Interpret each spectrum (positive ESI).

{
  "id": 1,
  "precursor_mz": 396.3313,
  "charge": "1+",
  "peaks": [[89.060, 1.00, "C4H9O2+"], [133.086, 0.68], [239.149, 0.55, "C10H23O6+ (C10H23N lost)"], [85.101, 0.19, "C6H13+"], [71.086, 0.19, "C5H11+"], [57.070, 0.15, "C4H9+"], [177.112, 0.10, "C8H17O4+"], [379.305, 0.09, "C20H43O6+ (NH3 lost)"], [151.096, 0.06, "C6H15O4+"], [195.122, 0.05, "C8H19O5+"], [107.070, 0.03], [240.152, 0.02], [90.063, 0.02]]
}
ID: [M+NH4]+ of C20H42O6; a weak lead is 2-[2-[2-[2-(2-decoxyethoxy)ethoxy]ethoxy]ethoxy]ethanol, CCCCCCCCCCOCCOCCOCCOCCOCCO or something close to it. Likely class: Organooxygen compounds. Observed at 6.0 min.
Chance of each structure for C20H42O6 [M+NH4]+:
2-[2-[2-[2-(2-decoxyethoxy)ethoxy]ethoxy]ethoxy]ethanol, CCCCCCCCCCOCCOCCOCCOCCOCCO (52%)
CCCCC(C)CCCCOCCOCCOCCOCCOCCO (6%)
CCCCCCC(C)CCOCCOCCOCCOCCOCCO (5%)
CC(C)CCCCCCCOCCOCCOCCOCCOCCO (4%)
CCCCCC(C)CCCOCCOCCOCCOCCOCCO (4%)
other (29%)

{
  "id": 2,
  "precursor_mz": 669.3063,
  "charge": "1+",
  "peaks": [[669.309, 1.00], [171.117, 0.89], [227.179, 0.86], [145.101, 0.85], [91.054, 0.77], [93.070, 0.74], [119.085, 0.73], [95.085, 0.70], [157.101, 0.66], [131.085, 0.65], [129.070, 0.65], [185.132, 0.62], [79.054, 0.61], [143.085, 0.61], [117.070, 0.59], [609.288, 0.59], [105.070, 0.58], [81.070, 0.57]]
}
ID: Formula candidates: C28H49N2O16+ (score 0.43, explains 100%); C40H45O9+ (score 0.12, explains 95%). Precursor loses C2H4O2 to 609.288. Small ions: 171.117 C13H15+, 157.101 C12H13+, 145.101 C11H13+, 143.085 C11H11+, 131.085 C10H11+, 129.070 C10H9+, 119.085 C9H11+, 117.070 C9H9+, 105.070 C8H9+, 95.085 C7H11+, 93.070 C7H9+, 91.054 C7H7+, 81.070 C6H9+, 79.054 C6H7+. Observed at 5.9 min.

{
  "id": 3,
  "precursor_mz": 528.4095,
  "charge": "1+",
  "peaks": [[89.060, 1.00, "C4H9O2+"], [133.086, 0.60], [85.101, 0.20, "C6H13+"], [177.112, 0.18, "C8H17O4+"], [71.086, 0.18, "C5H11+"], [57.070, 0.15, "C4H9+"], [371.227, 0.08, "C16H35O9+ (C10H23N lost)"], [87.044, 0.05, "C4H7O2+"], [73.065, 0.04], [221.139, 0.03], [117.091, 0.03], [447.148, 0.03], [447.346, 0.03], [141.164, 0.03], [83.086, 0.03], [107.070, 0.03], [99.117, 0.03], [283.174, 0.02]]
}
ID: [M+NH4]+ of C26H54O9; probably CCCCCCCCCCOCCOCCOCCOCCOCCOCCOCCOCCO or a near isomer. Likely class: Organooxygen compounds. Observed at 6.1 min.
Chance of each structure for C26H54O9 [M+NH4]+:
CCCCCCCCCCOCCOCCOCCOCCOCCOCCOCCOCCO (71%)
other (29%)

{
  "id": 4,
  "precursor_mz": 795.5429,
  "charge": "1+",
  "peaks": [[89.060, 1.00, "C4H9O2+ (*COC(C)CO)"], [795.544, 0.59, "precursor"], [133.086, 0.57], [87.044, 0.35, "C4H7O2+"], [95.085, 0.24, "C7H11+"], [121.101, 0.20, "C9H13+"], [107.085, 0.19, "C8H11+"], [93.070, 0.17, "C7H9+"], [73.029, 0.16, "C3H5O2+"], [177.112, 0.16, "C8H17O4+"], [81.070, 0.15, "C6H9+"], [80.055, 0.14], [57.070, 0.11, "C4H9+"], [447.346, 0.11], [177.164, 0.11, "C13H21+"], [79.054, 0.11, "C6H7+"], [73.065, 0.11, "C4H9O+"], [91.054, 0.11, "C7H7+"]]
}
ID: Likely CC(O)COC(C)COC(C)COC(C)COC(C)COC(C)COC(C)COC(C)COC(C)COC(C)COC(C)COC(C)COC(C)CO (C39H80O14, [M+Na]+). Likely class: Organooxygen compounds. Another ion of the same compound would help confirm this. Observed at 6.0 min.

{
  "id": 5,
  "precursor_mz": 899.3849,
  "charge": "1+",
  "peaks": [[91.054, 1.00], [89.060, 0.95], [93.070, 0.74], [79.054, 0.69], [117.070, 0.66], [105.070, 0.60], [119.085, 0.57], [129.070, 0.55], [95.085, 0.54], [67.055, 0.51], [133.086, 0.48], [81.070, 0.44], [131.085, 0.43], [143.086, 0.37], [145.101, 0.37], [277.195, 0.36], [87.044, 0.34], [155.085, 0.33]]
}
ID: Small ions: 155.085 C12H11+, 145.101 C11H13+, 143.086 C11H11+, 131.085 C10H11+, 129.070 C10H9+, 119.085 C9H11+, 117.070 C9H9+, 105.070 C8H9+, 95.085 C7H11+, 93.070 C7H9+, 91.054 C7H7+, 89.060 C4H9O2+, 87.044 C4H7O2+, 81.070 C6H9+, 79.054 C6H7+, 67.055 C5H7+. Observed at 6.0 min.

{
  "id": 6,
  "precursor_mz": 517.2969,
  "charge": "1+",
  "peaks": [[517.298, 1.00, "precursor"], [201.163, 0.11, "C15H21+"], [363.163, 0.11, "C14H28NaO9+ (C10H18O lost)"], [468.298, 0.09], [459.292, 0.08, "C22H44NaO8+ (C2H2O2 lost)"], [199.169, 0.08, "C12H23O2+"], [89.060, 0.08, "C4H9O2+"], [145.101, 0.06, "C11H13+"], [95.086, 0.06, "C7H11+"], [159.117, 0.05, "C12H15+"], [81.070, 0.05, "C6H9+"], [468.799, 0.05], [133.101, 0.05], [121.101, 0.05, "C9H13+"], [119.086, 0.04, "C9H11+"], [241.195, 0.04, "C18H25+"], [131.085, 0.04, "C10H11+"], [259.205, 0.04, "C18H27O+"]]
}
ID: [M+Na]+ of C24H46O10; a weak lead is CCCCCCCCCC(=O)OCCOCCOCCOCCOCCOCCOCC(=O)O or something close to it. Likely class: Carboxylic acids and derivatives. A better scan would help confirm this. Observed at 5.9 min.
Chance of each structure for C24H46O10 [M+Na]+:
CCCCCCCCCC(=O)OCCOCCOCCOCCOCCOCCOCC(=O)O (37%)
other (63%)

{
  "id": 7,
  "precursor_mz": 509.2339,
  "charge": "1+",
  "peaks": [[89.060, 1.00, "C4H9O2+"], [509.237, 0.66, "precursor"], [133.086, 0.47], [389.230, 0.44], [449.210, 0.41], [449.254, 0.41], [175.148, 0.39, "C13H19+"], [57.070, 0.33, "C4H9+"], [119.085, 0.32, "C9H11+"], [133.101, 0.31], [95.085, 0.29, "C7H11+"], [81.070, 0.28, "C6H9+"], [389.191, 0.28], [93.070, 0.27, "C7H9+"], [107.085, 0.27, "C8H11+"], [161.132, 0.26, "C12H17+"], [105.070, 0.26, "C8H9+"], [329.209, 0.26, "C19H30NaO3+ (C5H8O7 lost)"]]
}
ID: C24H38NaO10+; most likely C24H38O10 as [M+Na]+. No structure assigned. A better scan would help confirm this. Observed at 6.1 min.

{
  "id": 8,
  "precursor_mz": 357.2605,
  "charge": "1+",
  "peaks": [[357.261, 1.00, "precursor"], [95.085, 0.18, "C7H11+"], [121.101, 0.15, "C9H13+"], [177.164, 0.14, "C13H21+ (C5H17NaO5 lost)"], [107.085, 0.13, "C8H11+"], [81.070, 0.12, "C6H9+"], [69.034, 0.11, "C4H5O+"], [93.070, 0.10, "C7H9+"], [135.117, 0.10, "C10H15+"], [79.054, 0.08, "C6H7+"], [109.101, 0.05, "C8H13+"], [67.055, 0.04, "C5H7+"], [69.070, 0.03, "C5H9+"], [83.086, 0.03, "C6H11+"], [85.028, 0.02, "C4H5O2+"], [149.132, 0.02, "C11H17+"], [55.055, 0.01, "C4H7+"], [177.129, 0.01]]
}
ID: [M+Na]+ of C18H38O5; a weak lead is 2-[2-[2-(2-decoxyethoxy)ethoxy]ethoxy]ethanol, CCCCCCCCCCOCCOCCOCCOCCO or something close to it. Likely class: Organooxygen compounds. Another ion of the same compound would help confirm this. Observed at 6.1 min.

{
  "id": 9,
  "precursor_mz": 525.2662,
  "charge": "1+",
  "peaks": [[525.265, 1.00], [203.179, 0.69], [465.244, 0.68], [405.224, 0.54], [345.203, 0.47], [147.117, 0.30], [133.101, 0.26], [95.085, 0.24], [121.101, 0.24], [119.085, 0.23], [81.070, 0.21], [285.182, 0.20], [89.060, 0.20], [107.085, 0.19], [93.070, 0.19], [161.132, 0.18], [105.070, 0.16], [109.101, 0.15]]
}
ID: Precursor loses C2H4O2 to 465.244, C6H12O6 to 345.203. Small ions: 161.132 C12H17+, 147.117 C11H15+, 121.101 C9H13+, 119.085 C9H11+, 109.101 C8H13+, 107.085 C8H11+, 105.070 C8H9+, 95.085 C7H11+, 93.070 C7H9+, 89.060 C4H9O2+, 81.070 C6H9+. Observed at 6.0 min.

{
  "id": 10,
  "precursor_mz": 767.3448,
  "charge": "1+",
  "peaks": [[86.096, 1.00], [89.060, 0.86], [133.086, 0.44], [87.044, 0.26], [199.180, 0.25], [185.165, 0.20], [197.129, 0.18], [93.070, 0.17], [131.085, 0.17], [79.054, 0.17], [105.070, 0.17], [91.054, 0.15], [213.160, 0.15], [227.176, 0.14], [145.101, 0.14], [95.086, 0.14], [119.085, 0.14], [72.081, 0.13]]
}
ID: Small ions: 145.101 C11H13+, 131.085 C10H11+, 119.085 C9H11+, 105.070 C8H9+, 95.086 C7H11+, 93.070 C7H9+, 91.054 C7H7+, 89.060 C4H9O2+, 87.044 C4H7O2+, 86.096 C5H12N+, 79.054 C6H7+, 72.081 C4H10N+. Observed at 6.1 min.

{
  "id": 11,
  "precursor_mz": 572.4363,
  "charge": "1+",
  "peaks": [[89.060, 1.00, "C4H9O2+"], [133.086, 0.55], [71.086, 0.17, "C5H11+"], [177.112, 0.16, "C8H17O4+"], [85.101, 0.16, "C6H13+"], [57.070, 0.14, "C4H9+"], [87.044, 0.13, "C4H7O2+"], [73.029, 0.06, "C3H5O2+"], [447.345, 0.05], [73.065, 0.04, "C4H9O+"], [117.091, 0.04, "C6H13O2+"], [221.139, 0.04, "C10H21O5+"], [102.067, 0.04], [80.055, 0.04], [131.070, 0.03], [71.049, 0.03], [415.252, 0.03], [59.049, 0.03]]
}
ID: [M+NH4]+ of C28H58O10; a weak lead is CCCCCCCCCCOCCOCCOCCOCCOCCOCCOCCOCCOCCO or something close to it. Likely class: Organooxygen compounds. Observed at 6.1 min.
Chance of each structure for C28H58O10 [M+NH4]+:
CCCCCCCCCCOCCOCCOCCOCCOCCOCCOCCOCCOCCO (53%)
CC(C)CCCCCCCOCCOCCOCCOCCOCCOCCOCCOCCOCCO (4%)
other (43%)

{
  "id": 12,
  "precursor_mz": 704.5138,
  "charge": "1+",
  "peaks": [[89.060, 1.00, "C4H9O2+"], [133.086, 0.50], [85.101, 0.19, "C6H13+"], [71.086, 0.17, "C5H11+"], [57.070, 0.14, "C4H9+"], [177.112, 0.13, "C8H17O4+"], [87.044, 0.12, "C4H7O2+"], [117.091, 0.06, "C6H13O2+"], [73.065, 0.05, "C4H9O+"], [131.070, 0.03], [141.164, 0.03], [99.117, 0.02], [83.086, 0.02], [221.138, 0.02], [447.346, 0.02]]
}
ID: [M+NH4]+ of C34H70O13; a weak lead is CCCCCCCCCCOCCOCCOCCOCCOCCOCCOCCOCCOCCOCCOCCOCCO or something close to it. Likely class: Organooxygen compounds. Observed at 6.1 min.
Chance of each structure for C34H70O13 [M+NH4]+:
CCCCCCCCCCOCCOCCOCCOCCOCCOCCOCCOCCOCCOCCOCCOCCO (58%)
other (42%)

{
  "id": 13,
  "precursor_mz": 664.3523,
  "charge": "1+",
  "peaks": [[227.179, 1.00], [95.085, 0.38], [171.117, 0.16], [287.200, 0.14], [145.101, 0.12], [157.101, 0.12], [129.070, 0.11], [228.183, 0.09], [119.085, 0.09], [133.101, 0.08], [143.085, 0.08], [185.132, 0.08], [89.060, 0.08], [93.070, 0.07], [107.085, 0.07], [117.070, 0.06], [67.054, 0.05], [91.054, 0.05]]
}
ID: Formula candidates: C31H54NO14+ (score 0.66, explains 96%). Top candidate: [M+NH4]+ of C31H50O14. Under C31H54NO14+: fragment formulas: 287.200 C19H27O2+, 227.179 C17H23+, 185.132 C14H17+, 171.117 C13H15+, 157.101 C12H13+, 145.101 C11H13+, 143.085 C11H11+, 129.070 C10H9+, 119.085 C9H11+, 117.070 C9H9+, 107.085 C8H11+, 95.085 C7H11+, 93.070 C7H9+, 91.054 C7H7+, 89.060 C4H9O2+, 67.054 C5H7+. Observed at 6.0 min.

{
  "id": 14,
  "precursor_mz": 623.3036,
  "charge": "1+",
  "peaks": [[89.060, 1.00, "C4H9O2+"], [623.303, 0.58, "precursor"], [133.086, 0.55], [563.281, 0.27, "C28H44NaO10+ (C2H4O2 lost)"], [443.239, 0.27, "C24H36NaO6+ (C6H12O6 lost)"], [87.044, 0.26, "C4H7O2+"], [81.070, 0.24, "C6H9+"], [383.219, 0.24, "C22H32NaO4+"], [71.086, 0.22, "C5H11+"], [93.070, 0.22, "C7H9+"], [503.261, 0.21, "C26H40NaO8+ (C4H8O4 lost)"], [95.086, 0.21, "C7H11+"], [177.112, 0.18, "C8H17O4+"], [73.029, 0.18, "C3H5O2+"], [91.054, 0.16, "C7H7+"], [119.086, 0.16, "C9H11+"], [57.070, 0.14, "C4H9+"], [131.086, 0.13, "C10H11+"]]
}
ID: Best ion formula, uncertain: C30H48NaO12+. Another ion of the same compound would help confirm this. Observed at 6.1 min.

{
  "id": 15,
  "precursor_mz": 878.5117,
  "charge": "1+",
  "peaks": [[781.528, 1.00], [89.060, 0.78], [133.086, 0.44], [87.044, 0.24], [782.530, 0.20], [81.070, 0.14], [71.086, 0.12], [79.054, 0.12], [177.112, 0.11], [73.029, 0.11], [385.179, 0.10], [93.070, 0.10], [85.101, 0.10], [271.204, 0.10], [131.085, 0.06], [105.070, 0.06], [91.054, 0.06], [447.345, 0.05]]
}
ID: Small ions: 131.085 C10H11+, 105.070 C8H9+, 93.070 C7H9+, 91.054 C7H7+, 89.060 C4H9O2+, 87.044 C4H7O2+, 85.101 C6H13+, 81.070 C6H9+, 79.054 C6H7+, 73.029 C3H5O2+, 71.086 C5H11+. Observed at 6.0 min.

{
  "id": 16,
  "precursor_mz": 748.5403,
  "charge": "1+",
  "peaks": [[89.060, 1.00, "C4H9O2+"], [133.086, 0.48], [85.101, 0.19, "C6H13+"], [71.086, 0.19, "C5H11+"], [57.070, 0.15, "C4H9+"], [87.044, 0.13, "C4H7O2+"], [177.112, 0.12, "C8H17O4+"], [117.091, 0.06, "C6H13O2+"], [73.065, 0.06, "C4H9O+"], [131.070, 0.04], [141.163, 0.03], [221.138, 0.03], [99.117, 0.03], [447.347, 0.02], [83.086, 0.02]]
}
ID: [M+NH4]+ of C36H74O14; a weak lead is CCCCCCCCCCOCCOCCOCCOCCOCCOCCOCCOCCOCCOCCOCCOCCOCCO or something close to it. Likely class: Organooxygen compounds. Observed at 6.1 min.
Chance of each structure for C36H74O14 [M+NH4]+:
CCCCCCCCCCOCCOCCOCCOCCOCCOCCOCCOCCOCCOCCOCCOCCOCCO (61%)
other (39%)

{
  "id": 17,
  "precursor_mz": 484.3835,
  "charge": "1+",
  "peaks": [[89.060, 1.00, "C4H9O2+"], [133.086, 0.65], [85.101, 0.19, "C6H13+"], [71.086, 0.18, "C5H11+"], [327.201, 0.17, "C14H31O8+ (C10H23N lost)"], [177.112, 0.16, "C8H17O4+"], [57.070, 0.15, "C4H9+"], [467.357, 0.05, "C24H51O8+ (NH3 lost)"], [87.044, 0.04, "C4H7O2+"], [447.347, 0.03], [239.149, 0.03], [221.138, 0.03], [283.175, 0.03], [141.164, 0.03], [73.065, 0.02], [99.117, 0.02], [117.091, 0.02], [134.089, 0.02]]
}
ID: [M+NH4]+ of C24H50O8; a weak lead is CCCCCCCCCCOCCOCCOCCOCCOCCOCCOCCO or something close to it. Likely class: Organooxygen compounds. Observed at 6.1 min.
Chance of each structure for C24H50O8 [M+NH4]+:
CCCCCCCCCCOCCOCCOCCOCCOCCOCCOCCO (68%)
other (32%)

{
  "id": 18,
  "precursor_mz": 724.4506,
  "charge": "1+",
  "peaks": [[89.060, 1.00, "C4H9O2+"], [133.086, 0.53], [385.178, 0.36], [57.070, 0.23, "C4H9+"], [71.086, 0.22, "C5H11+"], [85.101, 0.18, "C6H13+"], [177.112, 0.15, "C8H17O4+"], [87.044, 0.11, "C4H7O2+"], [73.065, 0.08, "C4H9O+"], [117.091, 0.08, "C6H13O2+"], [257.247, 0.05, "C16H33O2+"], [644.494, 0.04], [447.346, 0.04], [627.468, 0.04], [301.273, 0.04], [221.138, 0.03], [97.101, 0.03], [90.063, 0.03]]
}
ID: [M+NH4]+ of C32H66O14S; a weak lead is CCCCCCCCCCCCOCCOCCOCCOCCOCCOCCOCCOCCOCCOCCOS(=O)(=O)O or something close to it. Likely class: Organic sulfuric acids and derivatives. Observed at 5.9 min.
Chance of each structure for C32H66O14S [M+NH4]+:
CCCCCCCCCCCCOCCOCCOCCOCCOCCOCCOCCOCCOCCOCCOS(=O)(=O)O (60%)
other (40%)

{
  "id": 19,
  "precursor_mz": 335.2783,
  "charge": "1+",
  "peaks": [[89.060, 1.00], [133.086, 0.42], [195.122, 0.36, "C8H19O5+ (C10H20 lost)"], [71.086, 0.18, "C5H11+"], [85.101, 0.17, "C6H13+"], [57.070, 0.16, "C4H9+"], [151.096, 0.08, "C6H15O4+ (C12H24O lost)"], [107.070, 0.08, "C4H11O3+"], [177.112, 0.06]]
}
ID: [M+H]+ of C18H38O5; a weak lead is 2-[2-[2-(2-decoxyethoxy)ethoxy]ethoxy]ethanol, CCCCCCCCCCOCCOCCOCCOCCO or something close to it. Likely class: Organooxygen compounds. Observed at 6.1 min.
Chance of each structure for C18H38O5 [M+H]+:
2-[2-[2-(2-decoxyethoxy)ethoxy]ethoxy]ethanol, CCCCCCCCCCOCCOCCOCCOCCO (70%)
other (30%)

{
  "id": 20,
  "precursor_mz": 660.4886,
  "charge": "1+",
  "peaks": [[89.060, 1.00, "C4H9O2+"], [133.086, 0.52], [85.101, 0.19, "C6H13+"], [71.086, 0.17, "C5H11+"], [177.112, 0.13, "C8H17O4+"], [57.070, 0.13, "C4H9+"], [87.044, 0.10, "C4H7O2+"], [117.091, 0.05, "C6H13O2+"], [73.065, 0.05, "C4H9O+"], [131.070, 0.03], [141.163, 0.03], [221.138, 0.03], [99.117, 0.02], [83.086, 0.02], [90.063, 0.02]]
}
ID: [M+NH4]+ of C32H66O12; a weak lead is CCCCCCCCCCOCCOCCOCCOCCOCCOCCOCCOCCOCCOCCOCCO or something close to it. Likely class: Organooxygen compounds. Observed at 6.1 min.
Chance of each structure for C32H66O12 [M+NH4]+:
CCCCCCCCCCOCCOCCOCCOCCOCCOCCOCCOCCOCCOCCOCCO (61%)
other (39%)

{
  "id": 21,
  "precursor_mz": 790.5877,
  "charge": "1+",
  "peaks": [[59.050, 1.00, "C3H7O+"], [117.091, 0.38, "C6H13O2+"], [175.133, 0.12, "C9H19O3+"], [57.034, 0.07, "C3H5O+"], [115.075, 0.05, "C6H11O2+"], [89.060, 0.05, "C4H9O2+ (*COC(C)CO)"], [233.174, 0.04], [447.346, 0.03], [133.086, 0.03], [87.044, 0.02], [99.080, 0.02], [101.096, 0.02]]
}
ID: Likely CC(O)COC(C)COC(C)COC(C)COC(C)COC(C)COC(C)COC(C)COC(C)COC(C)COC(C)COC(C)COC(C)CO (C39H80O14, [M+NH4]+). Likely class: Organooxygen compounds. Observed at 6.0 min.
Chance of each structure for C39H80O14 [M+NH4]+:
CC(O)COC(C)COC(C)COC(C)COC(C)COC(C)COC(C)COC(C)COC(C)COC(C)COC(C)COC(C)COC(C)CO (77%)
other (23%)

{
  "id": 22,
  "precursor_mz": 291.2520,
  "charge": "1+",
  "peaks": [[89.060, 1.00], [151.096, 0.38, "C6H15O4+ (C10H20 lost)"], [57.070, 0.21, "C4H9+"], [71.086, 0.21, "C5H11+"], [85.101, 0.18, "C6H13+"], [133.086, 0.11], [107.070, 0.06, "C4H11O3+ (C12H24O lost)"], [177.007, 0.03], [116.986, 0.02], [98.975, 0.02]]
}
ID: [M+H]+ of C16H34O4; a weak lead is 2-[2-(2-decoxyethoxy)ethoxy]ethanol, CCCCCCCCCCOCCOCCOCCO or something close to it. Likely class: Organooxygen compounds. Observed at 6.1 min.
Chance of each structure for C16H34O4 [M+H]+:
2-[2-(2-decoxyethoxy)ethoxy]ethanol, CCCCCCCCCCOCCOCCOCCO (70%)
2-[2-(2-decan-2-yloxyethoxy)ethoxy]ethanol, CCCCCCCCC(C)OCCOCCOCCO (7%)
other (23%)

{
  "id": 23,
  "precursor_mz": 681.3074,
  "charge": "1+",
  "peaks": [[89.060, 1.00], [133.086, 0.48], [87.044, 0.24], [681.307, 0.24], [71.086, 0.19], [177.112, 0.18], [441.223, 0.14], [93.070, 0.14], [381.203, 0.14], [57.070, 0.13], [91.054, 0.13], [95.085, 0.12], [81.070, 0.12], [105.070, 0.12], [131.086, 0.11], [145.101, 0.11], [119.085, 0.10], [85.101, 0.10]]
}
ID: Formula candidates: C32H50NaO14+ (score 0.31, explains 100%). Small ions: 145.101 C11H13+, 131.086 C10H11+, 119.085 C9H11+, 105.070 C8H9+, 95.085 C7H11+, 93.070 C7H9+, 91.054 C7H7+, 89.060 C4H9O2+, 87.044 C4H7O2+, 85.101 C6H13+, 81.070 C6H9+, 71.086 C5H11+, 57.070 C4H9+. Observed at 6.1 min.

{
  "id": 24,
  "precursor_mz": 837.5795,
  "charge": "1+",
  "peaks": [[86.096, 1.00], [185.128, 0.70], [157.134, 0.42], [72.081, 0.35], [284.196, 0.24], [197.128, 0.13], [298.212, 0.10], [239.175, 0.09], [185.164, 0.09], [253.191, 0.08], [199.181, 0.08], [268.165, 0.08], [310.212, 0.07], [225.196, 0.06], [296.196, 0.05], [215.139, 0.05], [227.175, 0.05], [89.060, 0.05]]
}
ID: Small ions: 157.134 C8H17N2O+, 86.096 C5H12N+, 72.081 C4H10N+. Observed at 6.0 min.

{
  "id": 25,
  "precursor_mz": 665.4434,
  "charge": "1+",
  "peaks": [[665.444, 1.00, "precursor"], [89.060, 0.13, "C4H9O2+"], [133.086, 0.06], [227.179, 0.05, "C17H23+"], [87.044, 0.04, "C4H7O2+"], [95.085, 0.02, "C7H11+"], [177.112, 0.02, "C8H17O4+"], [91.054, 0.02, "C7H7+"], [81.070, 0.02, "C6H9+"], [93.070, 0.02, "C7H9+"], [287.200, 0.02, "C19H27O2+"], [67.054, 0.02, "C5H7+"], [228.183, 0.02], [71.086, 0.01, "C5H11+"], [73.029, 0.01, "C3H5O2+"], [143.085, 0.01, "C11H11+"], [57.070, 0.01, "C4H9+"], [157.101, 0.01, "C12H13+"]]
}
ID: [M+Na]+ of C32H66O12; a weak lead is CCCCCCCCCCOCCOCCOCCOCCOCCOCCOCCOCCOCCOCCOCCO or something close to it. Likely class: Organooxygen compounds. Another ion of the same compound would help confirm this. Observed at 6.1 min.

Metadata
Organism or sample type: Homo sapiens
Instrument: Q Exactive
Study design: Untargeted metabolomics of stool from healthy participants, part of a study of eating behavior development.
Sample: extract: ethanol-water (9:1); material: stool; clinical group: healthy; method: C18 RP-UHPLC, Q Exactive, positive mode
Project: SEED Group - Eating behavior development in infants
Tags: Metabolomics
